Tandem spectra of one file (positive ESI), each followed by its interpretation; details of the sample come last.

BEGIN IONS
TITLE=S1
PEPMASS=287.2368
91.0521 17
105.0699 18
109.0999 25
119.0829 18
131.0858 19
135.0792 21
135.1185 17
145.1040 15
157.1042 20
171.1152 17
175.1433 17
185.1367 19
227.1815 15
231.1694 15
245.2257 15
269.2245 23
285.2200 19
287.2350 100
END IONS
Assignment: The ion is C20H31O+. It comes off at 11.2 min.

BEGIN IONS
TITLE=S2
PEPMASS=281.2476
95.0848 68 C7H11+
97.1006 27 C7H13+
105.0688 42 C8H9+
107.0839 40 C8H11+
109.0633 33 C7H9O+
109.1015 50 C8H13+
119.0847 74 C9H11+
121.0998 48 C9H13+
125.0943 41
133.1011 100 C10H13+
135.1175 57 C10H15+
137.0954 39 C9H13O+
147.1163 64 C11H15+
149.0233 61
149.1304 48
161.1304 49
163.1512 37
245.2259 44 C18H29+ loss of 2 H2O
END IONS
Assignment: Ion C18H33O2+, likely [M+H]+ of C18H32O2; structure open. Confidence 0.78. It comes off at 11.2 min.

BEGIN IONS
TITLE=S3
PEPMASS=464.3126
97.1016 7 C7H13+
98.9864 5
109.0978 8
159.9721 5
169.0357 5
249.0984 7
266.2789 6
292.2995 100 C20H38N+
293.3041 25
294.3053 6
310.3106 24 C20H40NO+
311.3125 9
311.3591 9
312.3396 5
323.1043 5
390.2739 12 C20H41NO4P+ loss of C3H6O2
446.3019 14 C23H45NO5P+ loss of H2O
464.3154 18 C23H47NO6P+ precursor
END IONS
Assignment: Ion C23H47NO6P+, likely [M+H]+ of C23H46NO6P; structure open. Confidence 0.91. It comes off at 9.2 min.
Chance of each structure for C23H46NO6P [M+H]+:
0.14 CCCCCC=CCC=CCCCCCCCCNCCOP(=O)(O)OCC(O)CO (in silico)
0.86 none of these

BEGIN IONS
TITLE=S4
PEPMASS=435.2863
97.0997 8 C7H13+
107.0850 11 C8H11+
111.1232 9
112.0808 9
112.9990 100 CH6O4P+
123.1177 8 C9H15+
138.9158 7
141.9607 9
149.0295 7
151.0131 7
153.9444 7
168.9687 7
169.0257 94 C4H10O5P+
170.0287 13
292.7857 7
303.0264 6
323.2921 7 C21H39O2+
354.1766 7
END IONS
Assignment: Best ion formula, uncertain: C22H44O6P+. A better scan would help confirm this. Confidence 0.78. It comes off at 11.1 min.
Chance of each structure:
0.11 (4-octadecanoyloxy-3-oxobutyl)phosphonic acid, CCCCCCCCCCCCCCCCCC(=O)OCC(=O)CCP(=O)(O)O as [M+H]+
0.09 CCCCCCCCCCCCCCCCCC(=O)OCC(O)COP(=O)(O)OC as [M+H-H2O]+
0.08 CCC(=O)CCCCCCCCCCCCCCCOC1COP(=O)(O)CC1O as [M+H]+
0.07 CCC(=O)CCCCCCCCCCCCCCCOC1CP(=O)(O)OCC1O as [M+H]+
0.65 none of these

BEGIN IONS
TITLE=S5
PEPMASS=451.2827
95.0843 5 C7H11+
97.1046 6
107.0823 6
109.1025 5
112.9996 89 CH6O4P+
123.1183 8
135.1188 12
136.1254 4
149.1300 7
155.0140 5
169.0258 100 C4H10O5P+
170.0302 8
187.0358 16 C4H12O6P+
247.2408 6 C18H31+
265.2535 11 C18H33O+
339.2889 94 C21H39O3+
340.2940 34
342.2935 4
END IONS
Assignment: [M+H]+ of C22H43O7P; a weak lead is CCCCCCCCC=CCCCCCCCC(=O)OCC(O)COP(=O)(O)OC or something close to it. Class: Glycerophospholipids. Confidence 0.51. It comes off at 10.5 min.
Chance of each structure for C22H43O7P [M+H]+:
0.51 CCCCCCCCC=CCCCCCCCC(=O)OCC(O)COP(=O)(O)OC
0.08 CCCCCCCCC=CCCCCCCCC(=O)OC(CO)COP(=O)(O)OC
0.41 none of these

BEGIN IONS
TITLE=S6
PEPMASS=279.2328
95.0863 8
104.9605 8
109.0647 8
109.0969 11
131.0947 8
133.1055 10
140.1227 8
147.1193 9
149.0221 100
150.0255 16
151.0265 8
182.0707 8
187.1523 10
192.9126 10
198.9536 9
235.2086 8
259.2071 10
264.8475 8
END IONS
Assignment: The ion is C18H31O2+. A better scan would help confirm this. Some main peaks are unassigned, so the spectrum may be mixed. It comes off at 10.7 min.

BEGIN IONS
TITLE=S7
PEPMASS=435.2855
95.0879 6
111.1210 6
112.9993 65 CH6O4P+
155.0116 5
156.9305 5
169.0264 100 C4H10O5P+
170.0293 11
184.1685 6
185.0220 5
187.0394 5
191.1033 6
198.0264 6
224.9426 6
227.9384 6
235.1930 6
255.0854 7
280.1031 7
284.9074 5
END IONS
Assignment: Best ion formula, uncertain: C22H44O6P+. Confidence 0.56. It comes off at 11.2 min.
Chance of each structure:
0.15 CCCCCCCCCCCCCCCCCC(=O)OCC(O)COP(=O)(O)OC as [M+H-H2O]+
0.05 (4-octadecanoyloxy-3-oxobutyl)phosphonic acid, CCCCCCCCCCCCCCCCCC(=O)OCC(=O)CCP(=O)(O)O as [M+H]+
0.80 none of these

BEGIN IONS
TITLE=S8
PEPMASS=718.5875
109.1080 5
125.0040 7
184.0759 100 C12H10NO+
264.2747 14
264.3135 5
266.2867 16
267.2835 5
268.3019 6
272.2658 6
284.2964 12 C18H38NO+
339.2897 13
340.2994 8 C24H38N+
520.4966 7
520.5295 6
538.5261 40 C33H68N3O2+
539.5333 17
556.5352 10
557.5259 8
END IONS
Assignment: A weak lead: SM 34:2;O2, C39H77N2O6P, [M+NH4]+. A better scan would help confirm this. Confidence 0.65. It comes off at 13.2 min.

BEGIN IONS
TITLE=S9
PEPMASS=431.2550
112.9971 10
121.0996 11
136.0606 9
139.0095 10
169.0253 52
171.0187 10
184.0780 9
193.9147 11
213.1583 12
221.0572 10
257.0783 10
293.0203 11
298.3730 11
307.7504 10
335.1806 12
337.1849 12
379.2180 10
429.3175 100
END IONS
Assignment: Best ion formula, uncertain: C22H40O6P+. This ion alone may not settle the call. Some main peaks are unassigned, so the spectrum may be mixed. It comes off at 9.8 min.

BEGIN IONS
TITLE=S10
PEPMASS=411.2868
73.9669 8
112.9997 100 CH6O4P+
137.0013 10
141.9638 10
150.0115 7
154.0516 7
159.9809 7
162.9411 7
169.0253 84 C4H10O5P+
170.0034 8
170.0713 10
171.0266 8
183.9045 7
188.0121 7
212.0397 7
212.0628 9
220.0624 7
341.1487 7
END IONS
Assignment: Best ion formula, uncertain: C20H44O6P+. Confidence 0.76. It comes off at 10.7 min.
Chance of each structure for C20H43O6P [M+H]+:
0.40 mlpa(O-16:0), CCCCCCCCCCCCCCCCOCC(O)COP(=O)(O)OC
0.13 2,3-dioctoxypropyl methyl hydrogen phosphate, CCCCCCCCOCC(COP(=O)(O)OC)OCCCCCCCC
0.47 none of these

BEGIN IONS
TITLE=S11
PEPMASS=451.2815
94.9901 7 CH4O3P+
95.0850 9 C7H11+
107.0878 6
109.0982 5
111.0854 5
112.9995 51 CH6O4P+
121.0999 5 C9H13+
123.1182 6
135.1171 13 C10H15+
149.1310 10 C11H17+
169.0267 79
170.0308 5
187.0368 10
247.2435 7
265.2496 5 C18H33O+
339.2899 100 C21H39O3+
340.2924 16
341.2958 6
END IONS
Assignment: [M+H]+ of C22H43O7P; a weak lead is CCCCCCCCC=CCCCCCCCC(=O)OCC(O)COP(=O)(O)OC or something close to it. Class: Glycerophospholipids. Confidence 0.50. It comes off at 10.4 min.
Chance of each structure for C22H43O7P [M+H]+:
0.50 CCCCCCCCC=CCCCCCCCC(=O)OCC(O)COP(=O)(O)OC
0.08 CCCCCCCCC=CCCCCCCCC(=O)OC(CO)COP(=O)(O)OC
0.42 none of these

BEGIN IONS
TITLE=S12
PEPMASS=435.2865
94.9885 8 CH4O3P+
109.0978 7
112.9994 100 CH6O4P+
114.0055 11
115.0042 4
139.0138 8 C3H8O4P+
155.0067 5
169.0258 82 C4H10O5P+
172.9738 4
185.9885 4
187.0392 4
228.9643 4
251.0631 5
273.9693 5
301.8957 5
314.9933 5
319.2042 4 C16H32O4P+
337.2067 7
END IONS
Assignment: Best ion formula, uncertain: C22H44O6P+. Confidence 0.59. It comes off at 11.3 min.
Chance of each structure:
0.23 CCCCCCCCCCCCCCCCCC(=O)OCC(O)COP(=O)(O)OC as [M+H-H2O]+
0.03 (4-octadecanoyloxy-3-oxobutyl)phosphonic acid, CCCCCCCCCCCCCCCCCC(=O)OCC(=O)CCP(=O)(O)O as [M+H]+
0.74 none of these

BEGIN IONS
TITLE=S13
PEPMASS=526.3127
95.0843 4 C7H11+
98.9853 7
104.1067 5 C5H14NO+
106.0508 4 C3H8NO3+
124.9995 5 C2H6O4P+
155.0105 16 C3H8O5P+
173.0204 16 C3H10O6P+
184.0717 19 C5H15NO4P+
267.2713 7
301.1353 5
341.3049 100 C21H41O3+
342.3058 30
343.3070 8
354.2971 15 C21H40NO3+
355.3011 5
356.3023 5
421.2696 4
524.3586 4
END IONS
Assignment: Probably LPS 18:0, C24H48NO9P, as [M+H]+. Confidence 0.89. It comes off at 9.7 min.

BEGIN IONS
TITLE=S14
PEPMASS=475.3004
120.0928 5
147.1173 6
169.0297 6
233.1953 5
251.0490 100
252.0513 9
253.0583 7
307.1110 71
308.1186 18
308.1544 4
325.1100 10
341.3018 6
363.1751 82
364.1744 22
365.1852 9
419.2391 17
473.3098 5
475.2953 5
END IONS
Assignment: Ion C28H44O4P+, likely [M+H]+ of C28H43O4P; structure open. It comes off at 12.4 min.

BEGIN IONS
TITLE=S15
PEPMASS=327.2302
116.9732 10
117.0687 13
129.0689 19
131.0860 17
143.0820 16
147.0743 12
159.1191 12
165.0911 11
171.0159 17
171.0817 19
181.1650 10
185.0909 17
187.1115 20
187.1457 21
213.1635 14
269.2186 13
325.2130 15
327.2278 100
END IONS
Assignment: Best ion formula, uncertain: C22H31O2+. It comes off at 9.9 min.

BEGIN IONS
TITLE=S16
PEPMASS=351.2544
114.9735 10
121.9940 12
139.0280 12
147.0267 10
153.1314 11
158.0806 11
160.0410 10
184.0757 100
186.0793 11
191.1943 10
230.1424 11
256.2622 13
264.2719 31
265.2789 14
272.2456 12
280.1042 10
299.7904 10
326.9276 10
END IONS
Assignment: Unknown. It comes off at 13.2 min.

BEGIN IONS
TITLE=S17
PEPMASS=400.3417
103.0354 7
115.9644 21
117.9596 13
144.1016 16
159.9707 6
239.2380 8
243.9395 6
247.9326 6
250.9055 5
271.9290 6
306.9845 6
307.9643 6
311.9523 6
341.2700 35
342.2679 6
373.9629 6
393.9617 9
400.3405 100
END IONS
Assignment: The ion is C23H46NO4+. It comes off at 9.2 min.

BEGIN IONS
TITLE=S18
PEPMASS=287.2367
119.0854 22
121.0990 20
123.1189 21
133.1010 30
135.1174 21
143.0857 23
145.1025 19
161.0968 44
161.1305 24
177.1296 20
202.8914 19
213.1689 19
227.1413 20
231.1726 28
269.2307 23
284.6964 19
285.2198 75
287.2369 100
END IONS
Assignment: The ion is C20H31O+. It comes off at 10.7 min.

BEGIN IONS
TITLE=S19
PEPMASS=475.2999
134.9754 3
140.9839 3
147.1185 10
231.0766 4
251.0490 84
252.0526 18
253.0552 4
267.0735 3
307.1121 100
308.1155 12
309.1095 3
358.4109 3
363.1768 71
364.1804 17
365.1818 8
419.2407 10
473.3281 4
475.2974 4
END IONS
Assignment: Best ion formula, uncertain: C28H44O4P+. A better scan would help confirm this. It comes off at 12.4 min.

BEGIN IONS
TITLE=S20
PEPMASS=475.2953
105.0358 8
112.9965 9
134.9755 8
232.0092 8
251.0469 100
252.0513 9
269.0629 13
305.9780 9
307.1086 94 C16H20O4P+
308.1121 15
339.1906 8
363.1720 88 C20H28O4P+
363.2265 17
364.1754 32
365.1792 9
381.1838 12
419.2305 11 C24H36O4P+ loss of C4H8
473.2752 9
END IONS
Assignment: Best ion formula, uncertain: C28H44O4P+. A better scan would help confirm this. Confidence 0.66. It comes off at 12.2 min.
Chance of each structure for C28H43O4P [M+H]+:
0.19 CC(C)(C)CC(C)(C)c1ccc(OP(=O)(O)Oc2ccc(C(C)(C)CC(C)(C)C)cc2)cc1
0.06 bis(2,4-ditert-butylphenyl) hydrogen phosphate, CC(C)(C)c1ccc(OP(=O)(O)Oc2ccc(C(C)(C)C)cc2C(C)(C)C)c(C(C)(C)C)c1
0.05 bis(4-tert-butylphenyl) 2-ethylhexyl phosphate, CCCCC(CC)COP(=O)(Oc1ccc(C(C)(C)C)cc1)Oc1ccc(C(C)(C)C)cc1
0.04 bis(4-octylphenyl) hydrogen phosphate, CCCCCCCCc1ccc(OP(=O)(O)Oc2ccc(CCCCCCCC)cc2)cc1
0.66 none of these

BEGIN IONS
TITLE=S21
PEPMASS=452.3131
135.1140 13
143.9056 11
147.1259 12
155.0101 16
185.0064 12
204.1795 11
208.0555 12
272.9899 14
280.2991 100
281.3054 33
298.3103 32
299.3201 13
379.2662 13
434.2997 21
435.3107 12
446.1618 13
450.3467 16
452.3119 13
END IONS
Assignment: The ion is C22H47NO6P+. A better scan would help confirm this. It comes off at 9.3 min.

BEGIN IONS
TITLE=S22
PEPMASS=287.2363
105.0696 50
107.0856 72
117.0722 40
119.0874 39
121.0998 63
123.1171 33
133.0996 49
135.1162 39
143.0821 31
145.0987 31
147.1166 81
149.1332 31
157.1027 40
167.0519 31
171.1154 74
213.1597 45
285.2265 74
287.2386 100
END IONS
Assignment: The ion is C20H31O+. It comes off at 10.9 min.

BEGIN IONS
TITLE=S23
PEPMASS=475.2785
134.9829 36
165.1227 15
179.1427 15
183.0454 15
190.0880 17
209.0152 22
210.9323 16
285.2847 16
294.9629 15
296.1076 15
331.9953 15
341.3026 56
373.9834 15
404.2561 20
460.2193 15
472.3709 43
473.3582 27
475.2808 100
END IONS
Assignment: Best ion formula, uncertain: C22H45NaO7P+. A better scan would help confirm this. Some main peaks are unassigned, so the spectrum may be mixed. It comes off at 11.3 min.

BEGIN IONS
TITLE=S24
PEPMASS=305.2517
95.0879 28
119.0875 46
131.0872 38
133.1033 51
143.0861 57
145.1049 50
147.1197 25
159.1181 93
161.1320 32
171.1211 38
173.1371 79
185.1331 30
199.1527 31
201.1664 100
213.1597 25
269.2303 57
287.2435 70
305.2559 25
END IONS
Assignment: Losses from the precursor: 2 H2O to 269.2303. It comes off at 10.2 min.

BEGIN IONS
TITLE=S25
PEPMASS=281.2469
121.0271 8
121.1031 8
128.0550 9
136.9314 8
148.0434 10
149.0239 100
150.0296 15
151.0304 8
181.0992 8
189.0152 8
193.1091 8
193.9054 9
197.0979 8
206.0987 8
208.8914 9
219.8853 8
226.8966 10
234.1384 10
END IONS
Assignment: Best ion formula, uncertain: C18H33O2+. A better scan would help confirm this. Some main peaks are unassigned, so the spectrum may be mixed. It comes off at 10.0 min.

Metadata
Species: Homo sapiens
Instrument: maXis
Sample: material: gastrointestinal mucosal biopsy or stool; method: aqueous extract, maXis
Dataset: Human dataset
